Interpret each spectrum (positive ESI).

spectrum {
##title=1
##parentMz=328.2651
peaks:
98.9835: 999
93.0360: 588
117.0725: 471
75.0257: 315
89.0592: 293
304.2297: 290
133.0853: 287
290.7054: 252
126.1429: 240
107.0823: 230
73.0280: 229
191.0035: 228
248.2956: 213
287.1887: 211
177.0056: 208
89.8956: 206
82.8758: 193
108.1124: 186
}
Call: Best ion formula, uncertain: C19H38NOS+. Another ion of the same compound would help confirm this. Much of the strong signal is not assigned to this ion. tR 688 s. Collision energy 35.

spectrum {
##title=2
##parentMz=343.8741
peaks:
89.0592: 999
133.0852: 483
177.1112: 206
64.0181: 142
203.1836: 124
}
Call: Unassigned. The spectrum may be mixed. tR 688 s. Collision energy 35.

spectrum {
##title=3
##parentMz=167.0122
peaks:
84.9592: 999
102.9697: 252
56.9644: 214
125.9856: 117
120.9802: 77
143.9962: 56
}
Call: Likely inorganic or metal-containing ion. tR 686 s. Collision energy 35.

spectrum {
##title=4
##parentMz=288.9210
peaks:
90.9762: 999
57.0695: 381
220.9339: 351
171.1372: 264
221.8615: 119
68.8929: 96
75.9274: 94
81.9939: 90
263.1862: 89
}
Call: No annotation. tR 686 s. Collision energy 35.

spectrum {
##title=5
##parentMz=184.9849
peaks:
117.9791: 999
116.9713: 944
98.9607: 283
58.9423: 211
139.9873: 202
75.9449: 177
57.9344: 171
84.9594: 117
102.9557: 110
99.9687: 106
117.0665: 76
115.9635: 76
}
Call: Likely inorganic or metal-containing ion. tR 686 s. Collision energy 35.

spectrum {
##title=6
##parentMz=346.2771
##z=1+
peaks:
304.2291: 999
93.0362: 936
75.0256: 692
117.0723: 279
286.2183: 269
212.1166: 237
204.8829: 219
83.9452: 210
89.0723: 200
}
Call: Best ion formula, uncertain: C19H40NO2S+. A better scan would help confirm this. tR 687 s. Collision energy 35.
Peak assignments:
75.0256: C3H7S+
93.0362: C3H9OS+
117.0723: C6H13S+
286.2183: C16H32NOS+ (C3H8O lost)
304.2291: C16H34NO2S+ (C3H6 lost)

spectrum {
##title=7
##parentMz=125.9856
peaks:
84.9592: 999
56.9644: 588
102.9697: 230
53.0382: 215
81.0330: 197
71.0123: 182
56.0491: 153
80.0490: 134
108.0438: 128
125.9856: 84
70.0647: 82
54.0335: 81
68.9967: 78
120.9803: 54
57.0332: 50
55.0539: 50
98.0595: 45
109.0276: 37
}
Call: Probably not a sample metabolite as such: calcium adduct ion, CaC3H4NO2+. The spectrum may be mixed. tR 689 s. Collision energy 35.

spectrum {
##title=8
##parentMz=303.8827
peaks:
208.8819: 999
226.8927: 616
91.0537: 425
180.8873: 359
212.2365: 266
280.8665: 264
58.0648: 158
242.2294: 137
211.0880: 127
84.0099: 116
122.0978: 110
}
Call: Likely inorganic or metal-containing ion. tR 687 s. Collision energy 35.

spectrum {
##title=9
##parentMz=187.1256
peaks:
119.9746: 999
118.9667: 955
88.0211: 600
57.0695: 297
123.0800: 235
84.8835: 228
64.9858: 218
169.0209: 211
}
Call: Composition C9H19N2S+; not identified further. A better scan would help confirm this. Much of the strong signal is not assigned to this ion. tR 686 s. Collision energy 35.

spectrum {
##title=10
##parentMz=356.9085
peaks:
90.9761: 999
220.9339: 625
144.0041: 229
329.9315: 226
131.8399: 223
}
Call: Likely inorganic or metal-containing ion. tR 687 s. Collision energy 35.

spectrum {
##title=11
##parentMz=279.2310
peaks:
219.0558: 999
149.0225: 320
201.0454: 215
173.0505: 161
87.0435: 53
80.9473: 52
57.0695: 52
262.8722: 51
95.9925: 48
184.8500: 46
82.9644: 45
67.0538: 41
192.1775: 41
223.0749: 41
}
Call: Best ion formula, uncertain: C18H31O2+. Another ion of the same compound would help confirm this. Much of the strong signal is not assigned to this ion. The spectrum may be mixed. tR 688 s. Collision energy 35.

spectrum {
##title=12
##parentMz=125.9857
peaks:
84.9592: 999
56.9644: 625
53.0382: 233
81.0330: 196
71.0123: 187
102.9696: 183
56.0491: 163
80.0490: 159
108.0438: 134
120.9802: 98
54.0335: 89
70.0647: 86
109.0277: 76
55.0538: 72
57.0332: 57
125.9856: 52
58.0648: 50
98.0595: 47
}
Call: Probably not a sample metabolite as such: calcium adduct ion, CaC3H4NO2+. The spectrum may be mixed. tR 685 s. Collision energy 35.

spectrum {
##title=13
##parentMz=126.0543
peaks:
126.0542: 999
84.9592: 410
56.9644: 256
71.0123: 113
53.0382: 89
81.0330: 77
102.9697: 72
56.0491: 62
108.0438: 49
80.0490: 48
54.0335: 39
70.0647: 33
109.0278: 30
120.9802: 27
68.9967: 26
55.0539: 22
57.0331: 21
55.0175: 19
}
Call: Ion C6H8NO2+, likely [M+H]+ of C6H7NO2; structure open. tR 688 s. Collision energy 35.

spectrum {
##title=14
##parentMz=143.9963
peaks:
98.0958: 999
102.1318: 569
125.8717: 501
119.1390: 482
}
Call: Likely inorganic or metal-containing ion. A better scan would help confirm this. tR 687 s. Collision energy 35.

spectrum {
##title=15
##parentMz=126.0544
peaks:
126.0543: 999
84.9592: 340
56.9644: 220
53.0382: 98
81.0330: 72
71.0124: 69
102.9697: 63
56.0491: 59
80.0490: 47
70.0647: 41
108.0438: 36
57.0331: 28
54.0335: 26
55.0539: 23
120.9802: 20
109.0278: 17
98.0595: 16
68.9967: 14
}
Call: Ion C6H8NO2+, likely [M+H]+ of C6H7NO2; structure open. tR 685 s. Collision energy 35.

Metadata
Sample origin: Homo sapiens
Mass spectrometer: Obitrap ID-X Tribrid
Material: tibial bone
Clinical group: deceased body donor
Method: HILIC, positive ESI, metabolomics
Decomposition stage: Fresh
Time: 2-10 days (fresh, pre-placement)
Data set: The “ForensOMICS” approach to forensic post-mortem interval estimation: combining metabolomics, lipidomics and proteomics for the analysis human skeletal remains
